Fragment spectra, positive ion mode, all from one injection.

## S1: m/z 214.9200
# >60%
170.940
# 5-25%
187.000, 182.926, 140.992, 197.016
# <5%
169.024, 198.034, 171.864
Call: Likely inorganic or metal-containing ion. A better scan would help confirm this. (p = 0.78). tR 101 s.

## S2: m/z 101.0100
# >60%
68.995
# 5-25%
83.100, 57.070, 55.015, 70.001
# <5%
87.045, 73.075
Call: Likely inorganic or metal-containing ion. A better scan would help confirm this. (p = 0.78). tR 101 s.

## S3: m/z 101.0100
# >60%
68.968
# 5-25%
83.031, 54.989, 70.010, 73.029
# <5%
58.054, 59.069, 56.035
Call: Likely inorganic or metal-containing ion. A better scan would help confirm this. (p = 0.78). tR 102 s.

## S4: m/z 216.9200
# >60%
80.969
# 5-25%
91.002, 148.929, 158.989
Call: Likely inorganic or metal-containing ion. A better scan would help confirm this. (p = 0.78). tR 107 s.

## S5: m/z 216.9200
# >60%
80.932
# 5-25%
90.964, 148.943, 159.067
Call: Likely inorganic or metal-containing ion. (p = 0.80). tR 108 s.

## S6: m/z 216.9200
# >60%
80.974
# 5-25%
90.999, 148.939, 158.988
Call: Likely inorganic or metal-containing ion. A better scan would help confirm this. (p = 0.78). tR 109 s.

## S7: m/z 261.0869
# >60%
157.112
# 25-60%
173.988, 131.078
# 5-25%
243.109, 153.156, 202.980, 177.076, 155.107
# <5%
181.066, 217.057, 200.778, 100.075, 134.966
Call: Ion formula C8H18N2NaO4S+; adduct and structure open. A better scan would help confirm this. Some main peaks are unassigned, so the spectrum may be mixed. tR 109 s.

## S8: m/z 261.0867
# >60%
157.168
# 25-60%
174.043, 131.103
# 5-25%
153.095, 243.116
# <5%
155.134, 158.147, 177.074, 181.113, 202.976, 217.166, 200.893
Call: Ion formula C8H18N2NaO4S+; adduct and structure open. A better scan would help confirm this. Some main peaks are unassigned, so the spectrum may be mixed. tR 110 s.

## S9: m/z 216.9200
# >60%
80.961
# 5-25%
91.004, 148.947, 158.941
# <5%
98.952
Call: Likely inorganic or metal-containing ion. (p = 0.65). tR 110 s.

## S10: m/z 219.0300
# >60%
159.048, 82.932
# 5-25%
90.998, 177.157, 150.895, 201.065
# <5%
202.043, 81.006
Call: Likely inorganic or metal-containing ion. A better scan would help confirm this. (p = 0.78). tR 111 s.

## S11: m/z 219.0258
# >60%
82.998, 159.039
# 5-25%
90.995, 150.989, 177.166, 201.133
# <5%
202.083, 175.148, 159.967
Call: Likely inorganic or metal-containing ion. A better scan would help confirm this. (p = 0.75). tR 112 s.

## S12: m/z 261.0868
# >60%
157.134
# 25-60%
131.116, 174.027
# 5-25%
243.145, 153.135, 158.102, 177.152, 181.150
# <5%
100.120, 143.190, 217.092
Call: [M+Na]+ of C8H18N2O4S, probably 4-(2-Hydroxyethyl)-1-piperazineethanesulfonic acid, O=S(=O)(O)CCN1CCN(CCO)CC1. A better scan would help confirm this. (p = 0.86). tR 112 s.
Peaks:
- m/z 157.134 C8H17N2O+ (piece *CCN1CCN(CCO)CC1)
Structure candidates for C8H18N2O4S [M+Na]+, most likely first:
- 4-(2-Hydroxyethyl)-1-piperazineethanesulfonic acid, O=S(=O)(O)CCN1CCN(CCO)CC1 (0.86)
- something else (0.14)

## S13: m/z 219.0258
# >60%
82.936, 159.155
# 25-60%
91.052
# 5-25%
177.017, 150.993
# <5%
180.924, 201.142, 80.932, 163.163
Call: Likely inorganic or metal-containing ion. A better scan would help confirm this. (p = 0.78). tR 113 s.

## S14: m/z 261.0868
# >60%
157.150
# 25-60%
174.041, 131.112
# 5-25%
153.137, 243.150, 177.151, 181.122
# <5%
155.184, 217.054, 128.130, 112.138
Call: Ion formula C8H18N2NaO4S+; adduct and structure open. A better scan would help confirm this. Some main peaks are unassigned, so the spectrum may be mixed. tR 113 s.

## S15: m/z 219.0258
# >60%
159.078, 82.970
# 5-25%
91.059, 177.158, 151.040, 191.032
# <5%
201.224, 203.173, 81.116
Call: Likely inorganic or metal-containing ion. A better scan would help confirm this. (p = 0.77). tR 113 s.

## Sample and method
Organism: Homo sapiens
Acquired on: LTQ Orbitrap Velos (Thermo Scientific)
Preparation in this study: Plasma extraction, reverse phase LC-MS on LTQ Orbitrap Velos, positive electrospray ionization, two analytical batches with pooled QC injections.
Run details: material: maternal plasma
Project: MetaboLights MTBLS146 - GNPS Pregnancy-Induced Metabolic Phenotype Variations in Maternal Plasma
Keywords: Homo sapiens
